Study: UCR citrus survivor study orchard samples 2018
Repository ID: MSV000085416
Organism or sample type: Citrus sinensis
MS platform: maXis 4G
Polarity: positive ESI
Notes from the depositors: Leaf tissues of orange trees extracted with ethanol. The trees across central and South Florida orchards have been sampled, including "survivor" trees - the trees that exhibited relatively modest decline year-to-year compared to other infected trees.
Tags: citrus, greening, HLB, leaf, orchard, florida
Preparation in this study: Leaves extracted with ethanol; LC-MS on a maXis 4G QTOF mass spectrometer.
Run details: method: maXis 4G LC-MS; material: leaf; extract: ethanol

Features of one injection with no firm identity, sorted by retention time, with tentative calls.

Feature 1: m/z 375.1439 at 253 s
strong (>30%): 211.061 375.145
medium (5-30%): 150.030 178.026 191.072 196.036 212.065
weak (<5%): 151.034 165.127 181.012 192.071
Ion formula C20H23O7+; adduct and structure open. This scan alone may not settle the call.

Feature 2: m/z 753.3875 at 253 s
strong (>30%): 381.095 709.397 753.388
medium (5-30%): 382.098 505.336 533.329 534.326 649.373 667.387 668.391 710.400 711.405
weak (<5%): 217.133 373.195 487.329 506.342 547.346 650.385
Mass differences fit CO2 to 709.397, C3H2O3 to 667.387. No formula scored well. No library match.

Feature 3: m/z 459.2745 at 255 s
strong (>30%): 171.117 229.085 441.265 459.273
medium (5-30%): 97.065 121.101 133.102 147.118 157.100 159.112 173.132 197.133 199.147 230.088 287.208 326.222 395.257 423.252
Ion formula C27H39O6+; adduct and structure open.

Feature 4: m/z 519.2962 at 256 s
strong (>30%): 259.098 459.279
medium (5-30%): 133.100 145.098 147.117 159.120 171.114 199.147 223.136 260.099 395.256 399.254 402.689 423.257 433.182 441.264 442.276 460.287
Tentative composition C29H43O8+.

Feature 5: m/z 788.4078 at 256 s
strong (>30%): 788.406 [C38H55N9NaO8+ precursor]
medium (5-30%): 760.407
weak (<5%): 165.091 [C10H13O2+] 167.068 378.209 402.691 462.245 463.250 477.279 489.323 532.282 560.290 576.294 604.316 661.342 [C32H46N8NaO6+] 761.410 767.415 785.380
Ion C38H55N9NaO8+, likely [M+Na]+ of C38H55N9O8; structure open. Class: Carboxylic acids and derivatives. Another ion of the same compound would help confirm this. Confidence 0.84.

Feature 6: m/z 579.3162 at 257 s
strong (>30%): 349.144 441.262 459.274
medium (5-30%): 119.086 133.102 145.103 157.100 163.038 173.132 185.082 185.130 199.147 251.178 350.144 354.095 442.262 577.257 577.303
Tentative composition C31H47O10+.

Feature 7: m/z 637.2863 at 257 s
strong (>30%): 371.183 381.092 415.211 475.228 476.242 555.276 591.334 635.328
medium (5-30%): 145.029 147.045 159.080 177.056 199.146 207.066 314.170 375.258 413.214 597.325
Ion formula C32H45O13+; adduct and structure open. This scan alone may not settle the call.

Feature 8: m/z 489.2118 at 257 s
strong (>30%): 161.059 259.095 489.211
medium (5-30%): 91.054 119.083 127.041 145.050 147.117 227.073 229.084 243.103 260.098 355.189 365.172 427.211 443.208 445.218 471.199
Ion formula C26H33O9+; adduct and structure open.

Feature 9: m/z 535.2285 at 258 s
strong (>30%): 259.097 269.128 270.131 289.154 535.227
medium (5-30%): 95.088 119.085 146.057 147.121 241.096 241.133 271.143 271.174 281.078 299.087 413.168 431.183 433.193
By mass alone: 119.085 C9H11+. No formula scored well. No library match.

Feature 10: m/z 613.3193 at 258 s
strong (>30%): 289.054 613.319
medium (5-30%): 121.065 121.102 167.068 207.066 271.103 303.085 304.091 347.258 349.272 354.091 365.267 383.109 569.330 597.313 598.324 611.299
Mass differences fit CO2 to 569.330. By mass alone: 121.065 C8H9O+. No formula scored well. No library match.

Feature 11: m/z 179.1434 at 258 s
strong (>30%): 161.133 [C12H17+ (H2O lost)] 179.144 [C12H19O+ precursor]
medium (5-30%): 93.069 95.082 119.085 [C9H11+ (C3H8O lost)] 121.099 133.101 [C10H13+ (C2H6O lost)]
weak (<5%): 81.070 [C6H9+ (C6H10O lost)] 83.049 [C5H7O+ (C7H12 lost)] 83.085 [C6H11+ (C6H8O lost)] 97.074 98.070 107.082 123.040 135.121 137.135 162.136 167.034
Ion formula C12H19O+; adduct and structure open. This scan alone may not settle the call. Confidence 0.98.

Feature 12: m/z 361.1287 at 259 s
strong (>30%): 211.060 [C10H11O5+] 361.129 [C19H21O7+ precursor]
medium (5-30%): 167.034 [C8H7O4+] 168.040 181.014 [C8H5O5+] 196.038 212.065 287.166 359.115
weak (<5%): 109.101 121.101 [C9H13+] 150.033 151.038 153.017 155.109 323.183 329.082 341.203
Tentative composition C19H21O7+. This scan alone may not settle the call. Confidence 0.85.

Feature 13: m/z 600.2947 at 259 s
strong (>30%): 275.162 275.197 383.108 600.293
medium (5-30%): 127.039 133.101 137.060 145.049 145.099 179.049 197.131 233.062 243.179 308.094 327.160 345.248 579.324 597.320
By mass alone: 137.060 C8H9O2+, 133.101 C10H13+, 127.039 C6H7O3+. No formula scored well. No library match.

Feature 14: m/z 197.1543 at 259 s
strong (>30%): 95.087 137.133 [C10H17+ (C2H4O2 lost)] 161.132 [C12H17+ (2 H2O lost)] 179.142 [C12H19O+ (H2O lost)]
medium (5-30%): 81.071 83.086 [C6H11+] 93.070 [C7H9+] 97.100 107.084 109.102 [C8H13+ (C4H8O2 lost)] 115.076 [C6H11O2+ (C6H10 lost)] 119.089 123.081 [C8H11O+ (C4H10O lost)] 127.074 135.117 [C10H15+ (C2H6O2 lost)] 151.149 180.144 197.153 [C12H21O2+ precursor]
Ion formula C12H21O2+; adduct and structure open. This scan alone may not settle the call. Confidence 0.95.
Structure candidates for C12H20O2 [M+H]+, most likely first: Dodec-2-en-1,5-olide, CCCCCCCC1CC=CC(=O)O1: 0.10; 6-Dodecen-4-olide, CCCCCC=CCC1CCC(=O)O1: 0.07; C1CCC2(CC1)OOC1CCCCC12: 0.06; not listed: 0.77

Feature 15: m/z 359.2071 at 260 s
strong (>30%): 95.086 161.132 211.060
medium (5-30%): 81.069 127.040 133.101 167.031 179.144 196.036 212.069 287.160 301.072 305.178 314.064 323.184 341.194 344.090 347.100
Mass differences fit C6H12O6 to 179.144. By mass alone: 161.132 C12H17+, 133.101 C10H13+. No formula scored well. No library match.

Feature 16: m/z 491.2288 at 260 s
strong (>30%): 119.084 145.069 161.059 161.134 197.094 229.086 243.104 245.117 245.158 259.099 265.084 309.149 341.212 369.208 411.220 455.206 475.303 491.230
Tentative composition C26H35O9+. This scan alone may not settle the call.

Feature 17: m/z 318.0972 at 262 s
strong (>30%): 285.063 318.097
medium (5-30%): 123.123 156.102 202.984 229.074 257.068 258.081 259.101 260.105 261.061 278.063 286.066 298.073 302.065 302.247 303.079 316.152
Ion C16H16NO6+, likely [M+H]+ of C16H15NO6; structure open.

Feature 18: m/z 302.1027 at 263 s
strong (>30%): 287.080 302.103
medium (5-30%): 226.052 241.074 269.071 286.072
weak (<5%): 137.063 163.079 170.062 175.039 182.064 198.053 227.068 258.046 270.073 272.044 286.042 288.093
Ion formula C16H16NO5+; adduct and structure open.

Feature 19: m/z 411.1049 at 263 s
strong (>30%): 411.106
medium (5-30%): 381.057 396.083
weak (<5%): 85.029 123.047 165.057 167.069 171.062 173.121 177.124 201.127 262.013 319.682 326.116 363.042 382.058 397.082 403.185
Ion C20H20NaO8+, likely [M+Na]+ of C20H20O8; structure open.

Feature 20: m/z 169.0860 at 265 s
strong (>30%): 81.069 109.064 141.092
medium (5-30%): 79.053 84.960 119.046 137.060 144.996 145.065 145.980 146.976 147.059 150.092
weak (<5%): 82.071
Ion formula C9H13O3+; adduct and structure open. This scan alone may not settle the call.

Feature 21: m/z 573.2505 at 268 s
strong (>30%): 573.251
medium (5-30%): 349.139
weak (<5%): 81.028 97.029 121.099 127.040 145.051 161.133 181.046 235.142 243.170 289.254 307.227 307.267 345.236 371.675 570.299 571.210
By mass alone: 161.133 C12H17+, 145.051 C7H5N4+. No formula scored well. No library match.

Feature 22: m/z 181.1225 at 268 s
strong (>30%): 111.044 [C6H7O2+ (C5H10 lost)] 125.059 [C7H9O2+ (C4H8 lost)] 163.113 181.123 [C11H17O2+ precursor]
medium (5-30%): 81.071 93.070 [C7H9+ (C4H8O2 lost)] 97.990 98.983 107.083 109.064 [C7H9O+ (C4H8O lost)] 112.051 113.060 [C6H9O2+ (C5H8 lost)] 135.079 135.114 136.127 137.134 141.953 145.103
Ion formula C11H17O2+; adduct and structure open. This scan alone may not settle the call. Confidence 0.98.
Structure candidates, most likely first: Dihydroactinidiolide, CC1(C)CCCC2(C)OC(=O)C=C12 as [M+H]+: 0.23; 4a-methyl-3-methylidene-4,5,6,7,8,8a-hexahydrochromen-2-one, C=C1CC2(C)CCCCC2OC1=O as [M+H]+: 0.04; 3-hexylidene-4-hydroxy-5-methyloxolan-2-one, CCCCCC=C1C(=O)OC(C)C1O as [M+H-H2O]+: 0.04; not listed: 0.69

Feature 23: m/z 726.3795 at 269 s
strong (>30%): 726.380 [C34H53N7NaO9+ precursor]
medium (5-30%): 207.065 [C11H11O4+] 463.307 682.355 683.359 [C32H50N7NaO8+•] 723.358
weak (<5%): 85.028 [C4H5O2+] 123.082 145.031 163.077 177.056 191.144 [C13H19O+] 301.068 407.130 457.375 638.344 664.341 [C32H47N7NaO7+ (C2H6O2 lost)] 680.368
Tentative composition C34H53N7NaO9+. This scan alone may not settle the call. Confidence 0.81.

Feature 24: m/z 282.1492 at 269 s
strong (>30%): 121.064 [C8H9O+] 131.049 [C9H7O+] 282.149 [C18H20NO2+ precursor]
medium (5-30%): 122.068 132.052
weak (<5%): 103.056 152.110 162.088
Ion formula C18H20NO2+; adduct and structure open. This scan alone may not settle the call. Confidence 0.97.

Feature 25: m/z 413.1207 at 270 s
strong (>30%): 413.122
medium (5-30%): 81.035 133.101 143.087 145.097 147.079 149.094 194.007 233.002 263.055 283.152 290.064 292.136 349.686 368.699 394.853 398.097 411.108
Tentative composition C20H22NaO8+. This scan alone may not settle the call.
